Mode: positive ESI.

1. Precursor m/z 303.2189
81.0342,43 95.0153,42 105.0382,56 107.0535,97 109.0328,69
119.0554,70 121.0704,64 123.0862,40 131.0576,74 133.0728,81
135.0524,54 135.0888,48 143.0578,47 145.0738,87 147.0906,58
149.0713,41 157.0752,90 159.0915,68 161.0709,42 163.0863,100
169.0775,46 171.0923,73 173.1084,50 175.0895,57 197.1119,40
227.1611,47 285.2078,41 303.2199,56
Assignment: Losses from the precursor: H2O to 285.2078. Fragments with one fitting formula: 171.0923 C11H11N2+. Retention 1.4 min.

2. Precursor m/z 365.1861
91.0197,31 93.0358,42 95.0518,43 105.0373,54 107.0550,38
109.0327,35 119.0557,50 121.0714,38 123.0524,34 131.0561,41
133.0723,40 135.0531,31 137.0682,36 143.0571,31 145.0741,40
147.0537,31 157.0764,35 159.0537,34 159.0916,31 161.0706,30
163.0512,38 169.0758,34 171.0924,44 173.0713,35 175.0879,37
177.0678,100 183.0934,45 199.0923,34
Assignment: Fragments with one fitting formula: 157.0764 C10H9N2+. Retention 1.4 min.

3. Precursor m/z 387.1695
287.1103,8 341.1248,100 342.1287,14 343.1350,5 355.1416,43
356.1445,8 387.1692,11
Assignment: Losses from the precursor: CH4O to 355.1416. Tentative formulas, best first: C22H22F3N2O+ (score 0.97, explains 58%). Top candidate: [M+H]+ of C22H21F3N2O. Under C22H22F3N2O+: fragment formulas: 355.1416 C21H18F3N2+, 341.1248 C20H16F3N2+. Retention 1.4 min.

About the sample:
Organism: Sarcophyton glaucum
Mass spectrometer: maXis
This injection: latitude and longitude as deposited: 7.21 N, 134.38 E; method: C18 reverse phase, ESI positive, maXis; genotype: clade D; material: soft coral tissue, dried; extract: dichloromethane-methanol (1:1)
Study: Sarcophyton coral samples from Palau
MassIVE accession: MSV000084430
